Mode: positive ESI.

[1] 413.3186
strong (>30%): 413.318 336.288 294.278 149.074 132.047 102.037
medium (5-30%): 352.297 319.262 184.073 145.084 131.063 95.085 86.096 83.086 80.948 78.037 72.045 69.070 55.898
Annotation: Ion C23H45N2O2S+, likely [M+H]+ of C23H44N2O2S; structure open. Confidence 0.87. Elutes at 481 s.
Ranked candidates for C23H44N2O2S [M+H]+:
  CCCCCCCCC=CCCCCCCCC(=O)NCCC(=O)NCCS (in silico): 0.18
  other: 0.82
Peaks:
  413.318: C23H45N2O2S+ precursor
  336.288: C21H38NO2+
  319.262: C21H35O2+
  294.278: C19H36NO+
  149.074: C5H13N2OS+
  132.047: C5H10NOS+
  131.063: C5H11N2S+
  102.037: C4H8NS+
  95.085: C7H11+
  86.096: C5H12N+
  83.086: C6H11+
  78.037: C2H8NS+
  72.045: C3H6NO+
  69.070: C5H9+

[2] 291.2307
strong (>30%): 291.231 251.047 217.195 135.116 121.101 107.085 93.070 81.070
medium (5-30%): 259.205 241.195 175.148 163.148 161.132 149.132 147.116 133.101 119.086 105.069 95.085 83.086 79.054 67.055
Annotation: The ion is C19H31O2+. Confidence 0.99. Elutes at 451 s.
Peaks:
  291.231: C19H31O2+ precursor
  259.205: C18H27O+
  241.195: C18H25+
  217.195: C16H25+
  175.148: C13H19+
  163.148: C12H19+
  161.132: C12H17+
  149.132: C11H17+
  147.116: C11H15+
  135.116: C10H15+
  133.101: C10H13+
  121.101: C9H13+
  119.086: C9H11+
  107.085: C8H11+
  105.069: C8H9+
  95.085: C7H11+
  93.070: C7H9+
  83.086: C6H11+
  81.070: C6H9+
  79.054: C6H7+
  67.055: C5H7+

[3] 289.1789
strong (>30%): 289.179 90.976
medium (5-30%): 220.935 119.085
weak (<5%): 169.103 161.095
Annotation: The ion is C18H25O3+. This scan alone may not settle the call. Elutes at 264 s.

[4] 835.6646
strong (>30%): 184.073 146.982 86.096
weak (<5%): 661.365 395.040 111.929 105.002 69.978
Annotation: Tentative composition C47H93N2NaO6P+. Confidence 0.60. Elutes at 530 s.
Peaks:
  146.982: C2H5NaO4P+
  86.096: C5H12N+

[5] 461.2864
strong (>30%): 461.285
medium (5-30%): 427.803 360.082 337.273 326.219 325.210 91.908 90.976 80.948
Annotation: Tentative composition C25H42NaO6+. Another ion of the same compound would help confirm this. Elutes at 472 s.

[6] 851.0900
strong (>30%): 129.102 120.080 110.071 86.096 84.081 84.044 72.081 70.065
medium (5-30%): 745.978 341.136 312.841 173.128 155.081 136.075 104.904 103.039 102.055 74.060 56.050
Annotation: Small ions: 173.128 C8H17N2O2+, 155.081 C7H11N2O2+, 129.102 C6H13N2O+, 120.080 C8H10N+, 110.071 C5H8N3+, 103.039 C4H7O3+, 102.055 C4H8NO2+, 86.096 C5H12N+, 84.081 C5H10N+, 84.044 C4H6NO+, 74.060 C3H8NO+, 72.081 C4H10N+, 70.065 C4H8N+, 56.050 C3H6N+. No confident formula. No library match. Elutes at 288 s.

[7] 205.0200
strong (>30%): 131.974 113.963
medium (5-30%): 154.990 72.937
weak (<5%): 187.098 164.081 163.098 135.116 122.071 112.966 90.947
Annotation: Reads as inorganic or metal-containing ion. Confidence 0.80. Elutes at 545 s.

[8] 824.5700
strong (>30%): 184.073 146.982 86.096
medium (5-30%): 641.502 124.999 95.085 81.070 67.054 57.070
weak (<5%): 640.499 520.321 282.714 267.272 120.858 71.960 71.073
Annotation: Small ions: 95.085 C7H11+, 86.096 C5H12N+, 81.070 C6H9+, 67.054 C5H7+, 57.070 C4H9+. No confident formula. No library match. Elutes at 501 s.

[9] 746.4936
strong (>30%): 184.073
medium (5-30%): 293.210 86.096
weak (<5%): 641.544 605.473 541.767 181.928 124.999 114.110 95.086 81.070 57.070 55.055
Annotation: Ion C39H73NO10P+, likely [M+H]+ of C39H72NO10P; structure open. Likely class: Glycerophospholipids. Confidence 0.77. Elutes at 505 s.
Peaks:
  293.210: C18H29O3+
  184.073: C5H15NO4P+
  86.096: C5H12N+
  57.070: C4H9+

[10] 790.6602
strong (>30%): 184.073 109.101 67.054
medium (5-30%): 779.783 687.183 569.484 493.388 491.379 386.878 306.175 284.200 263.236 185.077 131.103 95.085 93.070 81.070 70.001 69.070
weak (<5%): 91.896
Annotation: Small ions: 109.101 C8H13+, 95.085 C7H11+, 93.070 C7H9+, 81.070 C6H9+, 69.070 C5H9+, 67.054 C5H7+. No confident formula. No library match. Elutes at 569 s.

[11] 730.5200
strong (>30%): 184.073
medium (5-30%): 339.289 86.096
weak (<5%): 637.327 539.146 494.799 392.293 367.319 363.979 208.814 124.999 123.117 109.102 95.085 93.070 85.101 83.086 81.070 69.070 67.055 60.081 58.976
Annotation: Small ions: 86.096 C5H12N+. Ranked ion formulas (unconfirmed): C36H77NO11P+, score 0.23. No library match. Elutes at 534 s.

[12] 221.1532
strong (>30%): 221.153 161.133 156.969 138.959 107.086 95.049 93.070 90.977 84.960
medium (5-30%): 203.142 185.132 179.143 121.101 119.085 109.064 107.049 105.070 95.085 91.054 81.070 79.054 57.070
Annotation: The ion is C14H21O2+. Confidence 1.00. Elutes at 358 s.
Peaks:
  221.153: C14H21O2+ precursor
  203.142: C14H19O+
  185.132: C14H17+
  179.143: C12H19O+
  161.133: C12H17+
  121.101: C9H13+
  119.085: C9H11+
  109.064: C7H9O+
  107.086: C8H11+
  107.049: C7H7O+
  105.070: C8H9+
  95.085: C7H11+
  95.049: C6H7O+
  93.070: C7H9+
  91.054: C7H7+
  81.070: C6H9+
  79.054: C6H7+
  57.070: C4H9+

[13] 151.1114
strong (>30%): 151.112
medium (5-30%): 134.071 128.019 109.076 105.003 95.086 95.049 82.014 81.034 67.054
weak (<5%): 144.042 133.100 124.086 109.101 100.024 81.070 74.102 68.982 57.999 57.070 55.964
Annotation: The ion is C10H15O+. Elutes at 329 s.

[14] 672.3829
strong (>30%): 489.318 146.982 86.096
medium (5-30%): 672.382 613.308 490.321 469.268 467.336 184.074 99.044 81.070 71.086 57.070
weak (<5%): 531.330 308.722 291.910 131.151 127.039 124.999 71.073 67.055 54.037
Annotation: Likely the lipid PC 24:2;O2 (C32H60NO10P, [M+Na]+). Confidence 0.86. Elutes at 448 s.
Peaks:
  672.382: C32H60NNaO10P+ precursor
  613.308: C29H51NaO10P+
  469.268: C23H43NaO6P+
  467.336: C27H47O6+
  146.982: C2H5NaO4P+
  127.039: C6H7O3+
  99.044: C5H7O2+
  86.096: C5H12N+
  81.070: C6H9+
  71.086: C5H11+
  57.070: C4H9+

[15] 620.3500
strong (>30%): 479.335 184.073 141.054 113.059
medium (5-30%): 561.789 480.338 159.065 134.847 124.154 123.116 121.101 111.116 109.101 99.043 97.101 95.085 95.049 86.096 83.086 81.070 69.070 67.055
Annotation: Small ions: 121.101 C9H13+, 113.059 C6H9O2+, 111.116 C8H15+, 109.101 C8H13+, 97.101 C7H13+, 95.085 C7H11+, 95.049 C6H7O+, 86.096 C5H12N+, 83.086 C6H11+, 81.070 C6H9+, 69.070 C5H9+, 67.055 C5H7+. No confident formula. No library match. Elutes at 422 s.

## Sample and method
Species: Mus musculus
Instrument: Q Exactive
Preparation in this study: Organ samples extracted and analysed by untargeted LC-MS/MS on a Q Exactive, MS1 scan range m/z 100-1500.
Run details: sex: female
Data set: ABX 3D Mouse Plates 22-28
Tags: 3DMouse
